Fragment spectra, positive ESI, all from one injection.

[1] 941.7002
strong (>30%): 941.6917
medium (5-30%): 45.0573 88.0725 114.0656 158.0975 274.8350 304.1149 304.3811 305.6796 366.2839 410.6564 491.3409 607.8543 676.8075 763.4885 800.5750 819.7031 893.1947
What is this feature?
Composition C59H98KO6+; not identified further. This ion alone may not settle the call. Elutes at 9.9 min.

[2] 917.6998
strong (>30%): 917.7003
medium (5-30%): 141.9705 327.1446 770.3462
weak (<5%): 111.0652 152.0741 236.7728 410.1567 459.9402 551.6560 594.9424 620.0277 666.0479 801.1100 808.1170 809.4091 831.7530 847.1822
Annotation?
Composition C57H98KO6+; not identified further. This ion alone may not settle the call. Elutes at 10.0 min.

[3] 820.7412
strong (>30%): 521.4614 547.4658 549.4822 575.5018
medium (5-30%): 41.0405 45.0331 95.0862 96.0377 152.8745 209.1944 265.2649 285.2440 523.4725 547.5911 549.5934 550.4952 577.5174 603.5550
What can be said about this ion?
Composition C51H98NO6+; not identified further. Much of the strong signal is not assigned to this ion. Elutes at 10.0 min.

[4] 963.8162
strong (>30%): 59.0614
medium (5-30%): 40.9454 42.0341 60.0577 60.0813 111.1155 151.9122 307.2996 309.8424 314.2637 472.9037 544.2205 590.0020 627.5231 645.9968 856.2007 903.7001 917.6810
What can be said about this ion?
Tentative composition C61H107N2O6+. This ion alone may not settle the call. Elutes at 10.1 min.

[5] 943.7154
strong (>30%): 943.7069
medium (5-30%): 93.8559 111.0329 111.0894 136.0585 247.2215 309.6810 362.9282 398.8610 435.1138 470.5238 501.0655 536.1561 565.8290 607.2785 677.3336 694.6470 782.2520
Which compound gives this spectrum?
Composition C59H100KO6+; not identified further. This ion alone may not settle the call. Much of the strong signal is not assigned to this ion. Elutes at 10.1 min.

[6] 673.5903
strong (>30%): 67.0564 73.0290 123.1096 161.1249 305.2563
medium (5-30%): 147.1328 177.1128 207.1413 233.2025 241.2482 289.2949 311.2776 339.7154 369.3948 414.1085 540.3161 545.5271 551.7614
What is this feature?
Tentative composition C47H77O2+. A better scan would help confirm this. Much of the strong signal is not assigned to this ion. Elutes at 10.2 min.

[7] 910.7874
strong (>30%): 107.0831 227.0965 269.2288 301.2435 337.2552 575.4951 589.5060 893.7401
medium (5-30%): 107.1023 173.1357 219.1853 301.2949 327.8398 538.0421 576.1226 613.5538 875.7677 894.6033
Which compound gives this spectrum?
Composition C58H104NO6+; not identified further. Much of the strong signal is not assigned to this ion. Elutes at 10.2 min.

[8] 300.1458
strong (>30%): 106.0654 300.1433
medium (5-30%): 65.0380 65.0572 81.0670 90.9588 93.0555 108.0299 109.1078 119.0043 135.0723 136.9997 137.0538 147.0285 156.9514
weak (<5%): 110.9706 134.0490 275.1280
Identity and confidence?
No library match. Formula: undetermined. By mass alone: 147.0285 C5H7O5+, 106.0654 C7H8N+, 65.0380 C5H5+. Elutes at 10.3 min.

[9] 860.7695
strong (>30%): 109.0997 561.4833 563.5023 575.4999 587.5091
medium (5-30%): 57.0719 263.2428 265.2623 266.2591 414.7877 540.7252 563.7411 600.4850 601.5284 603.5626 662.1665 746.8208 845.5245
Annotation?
Composition C54H102NO6+; not identified further. Elutes at 10.3 min.

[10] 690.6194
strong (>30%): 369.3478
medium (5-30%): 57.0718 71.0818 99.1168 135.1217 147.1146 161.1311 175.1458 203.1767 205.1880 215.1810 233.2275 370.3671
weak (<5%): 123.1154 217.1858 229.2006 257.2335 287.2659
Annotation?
Composition C47H80NO2+; not identified further. Much of the strong signal is not assigned to this ion. Elutes at 10.3 min.

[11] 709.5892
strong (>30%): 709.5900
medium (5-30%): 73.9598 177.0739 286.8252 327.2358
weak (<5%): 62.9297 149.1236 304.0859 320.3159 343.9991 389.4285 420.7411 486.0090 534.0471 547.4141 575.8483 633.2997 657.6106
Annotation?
Composition C48H78NaO2+; not identified further. This ion alone may not settle the call. Elutes at 10.4 min.

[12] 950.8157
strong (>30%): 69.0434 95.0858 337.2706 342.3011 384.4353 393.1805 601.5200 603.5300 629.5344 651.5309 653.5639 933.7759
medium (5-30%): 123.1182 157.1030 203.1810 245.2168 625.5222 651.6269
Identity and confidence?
Tentative composition C61H108NO6+. Elutes at 10.4 min.

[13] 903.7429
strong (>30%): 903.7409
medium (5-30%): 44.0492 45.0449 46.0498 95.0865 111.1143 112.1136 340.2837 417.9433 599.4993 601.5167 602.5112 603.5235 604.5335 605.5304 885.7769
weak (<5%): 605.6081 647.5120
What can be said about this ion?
Composition C57H100NaO6+; not identified further. This ion alone may not settle the call. Elutes at 10.5 min.

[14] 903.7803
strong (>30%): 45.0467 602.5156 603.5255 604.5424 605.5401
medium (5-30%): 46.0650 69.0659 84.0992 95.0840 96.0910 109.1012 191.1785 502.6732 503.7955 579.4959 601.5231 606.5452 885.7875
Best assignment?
Tentative composition C60H103O5+. Much of the strong signal is not assigned to this ion. Elutes at 10.5 min.

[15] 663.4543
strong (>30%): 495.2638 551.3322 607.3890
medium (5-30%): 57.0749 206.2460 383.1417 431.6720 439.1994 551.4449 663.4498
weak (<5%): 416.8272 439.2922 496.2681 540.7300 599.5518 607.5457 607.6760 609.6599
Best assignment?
Likely Tris(2,4-di-tert-butylphenyl)phosphate, CC(C)(C)c1ccc(OP(=O)(Oc2ccc(C(C)(C)C)cc2C(C)(C)C)Oc2ccc(C(C)(C)C)cc2C(C)(C)C)c(C(C)(C)C)c1 (C42H63O4P, [M+H]+). A better scan would help confirm this. Elutes at 10.6 min.
Chance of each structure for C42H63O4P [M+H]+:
  0.74 Tris(2,4-di-tert-butylphenyl)phosphate, CC(C)(C)c1ccc(OP(=O)(Oc2ccc(C(C)(C)C)cc2C(C)(C)C)Oc2ccc(C(C)(C)C)cc2C(C)(C)C)c(C(C)(C)C)c1
  0.04 tris(3,5-ditert-butylphenyl) phosphate, CC(C)(C)c1cc(OP(=O)(Oc2cc(C(C)(C)C)cc(C(C)(C)C)c2)Oc2cc(C(C)(C)C)cc(C(C)(C)C)c2)cc(C(C)(C)C)c1
  0.22 something else
Annotated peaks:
  495.2638 C30H40O4P+ loss of C12H24
  607.3890 C38H56O4P+ loss of C4H8
  663.4498 precursor

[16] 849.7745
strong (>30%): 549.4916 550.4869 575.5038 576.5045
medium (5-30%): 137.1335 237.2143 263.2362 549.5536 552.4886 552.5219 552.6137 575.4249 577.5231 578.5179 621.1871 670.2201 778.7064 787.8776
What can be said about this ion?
Tentative composition C53H102NO6+. The selected precursor is its M+1 isotope peak. Elutes at 10.7 min.

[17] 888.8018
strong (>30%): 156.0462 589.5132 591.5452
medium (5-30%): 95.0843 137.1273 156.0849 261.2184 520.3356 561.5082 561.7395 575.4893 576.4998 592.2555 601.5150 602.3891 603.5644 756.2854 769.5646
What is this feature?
Composition C56H106NO6+; not identified further. Elutes at 10.7 min.

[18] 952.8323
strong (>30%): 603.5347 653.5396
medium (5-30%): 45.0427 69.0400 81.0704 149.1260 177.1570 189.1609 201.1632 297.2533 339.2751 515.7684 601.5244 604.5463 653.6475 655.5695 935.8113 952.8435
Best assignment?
Likely formula C61H106O6 ([M+NH4]+, ion C61H110NO6+). Elutes at 10.7 min.

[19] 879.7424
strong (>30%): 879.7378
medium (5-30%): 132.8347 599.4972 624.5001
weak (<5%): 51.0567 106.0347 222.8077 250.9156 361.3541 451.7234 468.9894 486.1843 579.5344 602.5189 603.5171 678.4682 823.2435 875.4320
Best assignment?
Composition C55H100NaO6+; not identified further. This ion alone may not settle the call. Elutes at 10.8 min.

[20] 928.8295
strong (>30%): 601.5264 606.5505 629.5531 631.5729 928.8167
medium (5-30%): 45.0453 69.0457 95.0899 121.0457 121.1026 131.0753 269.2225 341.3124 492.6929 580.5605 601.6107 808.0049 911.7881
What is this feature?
Tentative composition C59H110NO6+. A better scan would help confirm this. Elutes at 10.9 min.

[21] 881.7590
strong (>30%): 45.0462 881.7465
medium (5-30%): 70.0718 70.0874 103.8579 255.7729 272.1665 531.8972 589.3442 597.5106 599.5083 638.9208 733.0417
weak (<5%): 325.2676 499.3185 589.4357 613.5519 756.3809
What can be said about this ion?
Tentative composition C55H102NaO6+. This ion alone may not settle the call. Elutes at 11.2 min.

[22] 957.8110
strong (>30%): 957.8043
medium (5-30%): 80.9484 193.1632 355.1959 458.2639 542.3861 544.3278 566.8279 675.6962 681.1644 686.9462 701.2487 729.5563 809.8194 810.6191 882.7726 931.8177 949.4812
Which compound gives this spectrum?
Tentative composition C60H109O8+. Much of the strong signal is not assigned to this ion. Elutes at 11.2 min.

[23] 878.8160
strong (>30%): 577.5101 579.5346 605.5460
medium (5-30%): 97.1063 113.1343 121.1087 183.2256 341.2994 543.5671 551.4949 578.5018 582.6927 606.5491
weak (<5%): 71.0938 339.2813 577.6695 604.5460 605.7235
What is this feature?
Composition C55H108NO6+; not identified further. A better scan would help confirm this. Elutes at 11.2 min.

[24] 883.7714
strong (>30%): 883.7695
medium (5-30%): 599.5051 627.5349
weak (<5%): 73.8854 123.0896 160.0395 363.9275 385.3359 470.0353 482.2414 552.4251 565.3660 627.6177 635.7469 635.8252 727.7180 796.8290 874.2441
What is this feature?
Composition C55H104NaO6+; not identified further. This ion alone may not settle the call. Elutes at 11.3 min.

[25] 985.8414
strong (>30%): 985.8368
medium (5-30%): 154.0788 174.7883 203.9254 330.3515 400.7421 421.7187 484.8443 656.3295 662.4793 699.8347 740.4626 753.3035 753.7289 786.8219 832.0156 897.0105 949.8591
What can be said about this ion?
Tentative composition C60H114NaO8+. This ion alone may not settle the call. Elutes at 11.4 min.

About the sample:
Source: Rattus norvegicus
Sample metadata: treatment: resistant starch (high-amylose starch); material: plasma; group: pooled sample per diet group; method: lipidomics CSH MS/MS positive
Data set: Metabolomics Workbench ST000343 - GNPS - Modification of metabolites by gut microbiota in response to diet
Keywords: Metabolomics Workbench, ST000343, Case-Control (3 groups)
